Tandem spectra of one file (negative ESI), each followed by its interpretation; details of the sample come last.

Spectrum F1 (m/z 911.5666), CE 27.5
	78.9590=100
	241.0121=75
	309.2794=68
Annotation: A weak lead: PI 40:5, C49H85O13P, [M-H]-.
Assigned peaks: 78.9590 O3P- | 241.0121 C6H10O8P- | 309.2794 C20H37O2-

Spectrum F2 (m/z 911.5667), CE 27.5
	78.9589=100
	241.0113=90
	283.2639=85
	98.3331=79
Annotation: Likely formula C49H85O13P ([M-H]-, ion C49H84O13P-). Class: Glycerophospholipids.
Assigned peaks: 78.9589 O3P- | 241.0113 C6H10O8P- | 283.2639 C18H35O2-

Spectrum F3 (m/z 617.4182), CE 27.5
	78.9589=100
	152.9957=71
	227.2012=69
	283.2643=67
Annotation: Likely formula C33H63O8P ([M-H]-, ion C33H62O8P-). Class: Glycerophospholipids.
Assigned peaks: 78.9589 O3P- | 227.2012 C14H27O2- | 283.2643 C18H35O2-

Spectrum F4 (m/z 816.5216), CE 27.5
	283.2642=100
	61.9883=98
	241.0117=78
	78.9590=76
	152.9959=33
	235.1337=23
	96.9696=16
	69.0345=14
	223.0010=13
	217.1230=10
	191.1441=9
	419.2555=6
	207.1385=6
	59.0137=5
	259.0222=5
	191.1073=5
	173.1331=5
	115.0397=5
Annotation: No annotation.

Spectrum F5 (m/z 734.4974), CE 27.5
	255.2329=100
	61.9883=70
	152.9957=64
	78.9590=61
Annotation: Ion formula probably C38H73NO10P-. Class: Glycerophospholipids.
Assigned peaks: 78.9590 O3P-

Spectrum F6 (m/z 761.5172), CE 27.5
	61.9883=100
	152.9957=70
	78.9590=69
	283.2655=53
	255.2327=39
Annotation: The ion is C40H75NO10P-. Class: Glycerophospholipids. What was isolated is the M+1 isotope of that ion.

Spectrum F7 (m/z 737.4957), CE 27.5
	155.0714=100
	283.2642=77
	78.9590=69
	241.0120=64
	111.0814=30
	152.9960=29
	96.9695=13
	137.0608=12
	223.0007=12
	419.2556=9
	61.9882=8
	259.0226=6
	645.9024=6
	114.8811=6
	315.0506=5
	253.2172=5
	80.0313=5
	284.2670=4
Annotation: No confident match or formula.

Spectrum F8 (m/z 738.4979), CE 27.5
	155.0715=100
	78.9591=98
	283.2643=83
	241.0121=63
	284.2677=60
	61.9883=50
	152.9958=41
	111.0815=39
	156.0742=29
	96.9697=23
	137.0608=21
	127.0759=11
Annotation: Not annotated.

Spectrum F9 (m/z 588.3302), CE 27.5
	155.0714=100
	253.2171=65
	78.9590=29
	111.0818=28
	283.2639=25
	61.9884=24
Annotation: Candidate ion formulas, none certain: C29H51NO9P- (score 0.88, explains 100%). Assuming C29H51NO9P-: main product ions: 283.2639 C18H35O2-, 253.2171 C16H29O2-, 155.0714 C8H11O3-, 111.0818 C7H11O-, 78.9590 O3P-.

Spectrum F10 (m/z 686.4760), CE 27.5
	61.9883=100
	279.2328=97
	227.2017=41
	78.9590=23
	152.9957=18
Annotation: Ion formula probably C37H69NO8P-. Class: Glycerophospholipids.
Assigned peaks: 78.9590 O3P- | 227.2017 C14H27O2- | 279.2328 C18H31O2-

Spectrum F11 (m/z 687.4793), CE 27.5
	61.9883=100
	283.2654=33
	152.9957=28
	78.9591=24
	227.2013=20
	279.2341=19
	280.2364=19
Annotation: Ion formula probably C37H69NO8P-. What was isolated is the M+1 isotope of that ion.

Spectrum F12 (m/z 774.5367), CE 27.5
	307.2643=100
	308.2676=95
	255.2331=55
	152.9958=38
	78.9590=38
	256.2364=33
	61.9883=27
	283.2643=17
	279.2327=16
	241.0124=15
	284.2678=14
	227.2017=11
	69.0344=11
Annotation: The ion is C42H78O10P-. Class: Glycerophospholipids. What was isolated is the M+1 isotope of that ion.

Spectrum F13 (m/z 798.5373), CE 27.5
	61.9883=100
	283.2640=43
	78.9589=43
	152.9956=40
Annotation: The ion is C44H78O10P-. Class: Glycerophospholipids. What was isolated is the M+1 isotope of that ion.

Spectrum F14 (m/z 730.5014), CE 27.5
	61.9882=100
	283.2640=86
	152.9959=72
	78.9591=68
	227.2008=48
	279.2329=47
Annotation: Ion formula probably C39H73NO9P-. This ion alone may not settle the call.
Assigned peaks: 78.9591 O3P- | 227.2008 C14H27O2- | 279.2329 C18H31O2- | 283.2640 C18H35O2-

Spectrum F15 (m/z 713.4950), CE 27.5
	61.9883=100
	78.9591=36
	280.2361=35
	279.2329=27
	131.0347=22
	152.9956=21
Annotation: Ion formula probably C39H71NO8P-. Class: Glycerophospholipids. What was isolated is the M+1 isotope of that ion.

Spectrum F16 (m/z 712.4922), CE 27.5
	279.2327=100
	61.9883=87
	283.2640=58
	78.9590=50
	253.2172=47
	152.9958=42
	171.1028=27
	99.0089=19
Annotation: Ion formula probably C39H71NO8P-. Class: Glycerophospholipids.
Assigned peaks: 78.9590 O3P- | 99.0089 C4H3O3- | 171.1028 C9H15O3- | 253.2172 C16H29O2- | 279.2327 C18H31O2- | 283.2640 C18H35O2-

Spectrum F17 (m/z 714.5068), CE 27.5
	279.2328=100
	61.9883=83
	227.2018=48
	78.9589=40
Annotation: Ion formula probably C39H73NO8P-.
Assigned peaks: 78.9589 O3P- | 227.2018 C14H27O2- | 279.2328 C18H31O2-

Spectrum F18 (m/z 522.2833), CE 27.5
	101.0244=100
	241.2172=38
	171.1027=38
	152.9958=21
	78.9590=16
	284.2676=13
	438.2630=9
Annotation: A weak lead: LPS 18:1, C24H46NO9P, [M-H]-.
Assigned peaks: 78.9590 O3P- | 101.0244 C4H5O3- | 171.1027 C9H15O3- | 241.2172 C15H29O2- | 438.2630 C20H41NO7P- (C4H4O2 lost)

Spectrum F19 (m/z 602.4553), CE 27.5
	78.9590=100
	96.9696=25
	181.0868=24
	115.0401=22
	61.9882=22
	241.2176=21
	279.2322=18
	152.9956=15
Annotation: Ion formula probably C33H65NO6P-. Class: Sphingolipids.
Assigned peaks: 78.9590 O3P- | 96.9696 H2O4P- | 115.0401 C5H7O3- | 181.0868 C10H13O3- | 241.2176 C15H29O2- | 279.2322 C18H31O2-

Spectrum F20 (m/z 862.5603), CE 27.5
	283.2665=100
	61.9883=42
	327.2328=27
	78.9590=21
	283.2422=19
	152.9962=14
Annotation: Ion formula probably C48H81NO10P-.
Assigned peaks: 78.9590 O3P- | 283.2422 C21H31- | 327.2328 C22H31O2-

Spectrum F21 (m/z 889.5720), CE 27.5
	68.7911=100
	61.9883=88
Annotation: Ion formula probably C47H84O13P-. What was isolated is the M+2 isotope of that ion.

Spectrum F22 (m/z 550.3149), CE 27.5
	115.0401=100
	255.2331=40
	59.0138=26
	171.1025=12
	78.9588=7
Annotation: A weak lead: PE 21:1;O, C26H50NO9P, [M-H]-.
Assigned peaks: 59.0138 C2H3O2- | 78.9588 O3P- | 115.0401 C5H7O3- | 171.1025 C9H15O3-

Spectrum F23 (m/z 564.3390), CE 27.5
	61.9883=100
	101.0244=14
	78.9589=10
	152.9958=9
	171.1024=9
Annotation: Unassigned.

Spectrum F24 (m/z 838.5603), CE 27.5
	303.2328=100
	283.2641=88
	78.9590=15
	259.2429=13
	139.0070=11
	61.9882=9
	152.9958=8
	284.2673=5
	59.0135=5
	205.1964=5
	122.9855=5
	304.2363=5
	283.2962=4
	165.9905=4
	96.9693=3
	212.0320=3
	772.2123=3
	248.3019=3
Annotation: A weak lead: PS 40:4, C46H82NO10P, [M-H]-.
Assigned peaks: 59.0135 C2H3O2- | 78.9590 O3P- | 122.9855 C2H4O4P- | 205.1964 C15H25- | 259.2429 C19H31- | 283.2641 C18H35O2- | 303.2328 C20H31O2-

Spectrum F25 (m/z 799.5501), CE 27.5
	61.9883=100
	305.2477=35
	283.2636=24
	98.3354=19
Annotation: Ion formula probably C44H80O10P-. Some main peaks are unassigned, so the spectrum may be mixed.
